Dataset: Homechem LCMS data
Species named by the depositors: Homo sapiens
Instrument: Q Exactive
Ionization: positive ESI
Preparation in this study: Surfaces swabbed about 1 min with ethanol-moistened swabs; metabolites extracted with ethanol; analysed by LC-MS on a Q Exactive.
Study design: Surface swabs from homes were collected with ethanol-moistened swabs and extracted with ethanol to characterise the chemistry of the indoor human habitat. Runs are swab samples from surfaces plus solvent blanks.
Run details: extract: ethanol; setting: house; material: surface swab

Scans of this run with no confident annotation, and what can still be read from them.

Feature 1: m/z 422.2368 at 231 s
83.0855 = 22 C6H11+
97.1012 = 30 C7H13+
107.0855 = 15 C8H11+
125.0961 = 52 C8H13O+
143.0701 = 58 C7H11O3+
175.0962 = 17 C8H15O4+
189.1119 = 40 C9H17O4+
199.0964 = 17 C10H15O4+
213.1120 = 39 C11H17O4+
217.1069 = 60 C10H17O5+
227.1279 = 100 C12H19O4+
231.1221 = 18 C11H19O5+
245.1380 = 68 C12H21O5+
387.2007 = 45 C19H31O8+
Call: Best ion formula, uncertain: C19H36NO9+.

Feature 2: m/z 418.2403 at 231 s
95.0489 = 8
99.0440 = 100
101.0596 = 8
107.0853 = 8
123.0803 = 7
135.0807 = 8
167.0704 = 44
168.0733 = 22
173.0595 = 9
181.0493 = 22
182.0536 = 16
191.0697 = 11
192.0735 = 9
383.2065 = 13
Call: Fragments with one fitting formula: 135.0807 C9H11O+, 123.0803 C8H11O+, 107.0853 C8H11+, 101.0596 C5H9O2+, 99.0440 C5H7O2+, 95.0489 C6H7O+.

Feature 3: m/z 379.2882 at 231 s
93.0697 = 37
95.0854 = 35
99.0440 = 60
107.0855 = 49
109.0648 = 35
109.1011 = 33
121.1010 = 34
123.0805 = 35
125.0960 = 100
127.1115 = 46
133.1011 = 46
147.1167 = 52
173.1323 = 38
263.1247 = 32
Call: Formula candidates: C20H43O4S+ 0.78. If right, neutral C20H42O4S, [M+H]+. Assuming C20H43O4S+: peaks explained: 173.1323 C13H17+, 147.1167 C11H15+, 133.1011 C10H13+, 127.1115 C8H15O+, 125.0960 C8H13O+, 123.0805 C8H11O+, 121.1010 C9H13+, 109.1011 C8H13+, 109.0648 C7H9O+, 107.0855 C8H11+, 99.0440 C5H7O2+, 95.0854 C7H11+, 93.0697 C7H9+.

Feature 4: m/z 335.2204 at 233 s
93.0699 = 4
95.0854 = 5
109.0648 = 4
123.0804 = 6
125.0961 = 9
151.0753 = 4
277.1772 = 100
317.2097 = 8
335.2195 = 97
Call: Fragments with one fitting formula: 125.0961 C8H13O+, 123.0804 C8H11O+.

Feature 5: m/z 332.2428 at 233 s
99.0439 = 42 C5H7O2+
109.0648 = 31 C7H9O+
109.1011 = 100 C8H13+
123.0803 = 41 C8H11O+
125.0595 = 42 C7H9O2+
133.1011 = 29 C10H13+
143.0706 = 43 C7H11O3+
151.1114 = 31 C10H15O+
173.1174 = 55 C9H17O3+
184.0840 = 29
212.0790 = 43
233.1537 = 64 C15H21O2+
251.1630 = 56
272.0978 = 32
Call: Ion C17H34NO5+, likely [M+NH4]+ of C17H30O5; structure open. (p = 0.77)

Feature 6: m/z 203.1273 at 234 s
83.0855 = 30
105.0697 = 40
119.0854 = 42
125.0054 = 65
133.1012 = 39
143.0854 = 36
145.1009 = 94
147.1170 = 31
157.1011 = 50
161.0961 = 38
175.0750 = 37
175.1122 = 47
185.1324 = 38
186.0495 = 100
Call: Best ion formula, uncertain: C10H19O4+. This scan alone may not settle the call.

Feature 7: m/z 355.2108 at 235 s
83.0856 = 53 C6H11+
93.0699 = 10 C7H9+
95.0855 = 10 C7H11+
97.1012 = 35 C7H13+
107.0854 = 16 C8H11+
111.0804 = 30 C7H11O+
125.0960 = 48 C8H13O+
129.0911 = 17 C7H13O2+
139.0753 = 22 C8H11O2+
153.0911 = 11 C9H13O2+
157.0864 = 13 C8H13O3+
175.0965 = 36 C8H15O4+
189.1120 = 29 C9H17O4+
355.2115 = 100 precursor
Call: Best ion formula, uncertain: C19H31O6+. (p = 0.88)

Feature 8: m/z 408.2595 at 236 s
93.0699 = 30 C7H9+
99.0441 = 38 C5H7O2+
109.0648 = 37 C7H9O+
111.0809 = 42 C7H11O+
123.0804 = 26 C8H11O+
125.0960 = 56 C8H13O+
137.0957 = 29 C9H13O+
229.0743 = 32
245.1379 = 26 C12H21O5+
349.1687 = 29
367.1800 = 100
373.2240 = 38
385.1912 = 29
390.2332 = 24
Call: Ion C19H38NO8+, likely [M+NH4]+ of C19H34O8; structure open. This scan alone may not settle the call. (p = 0.89)
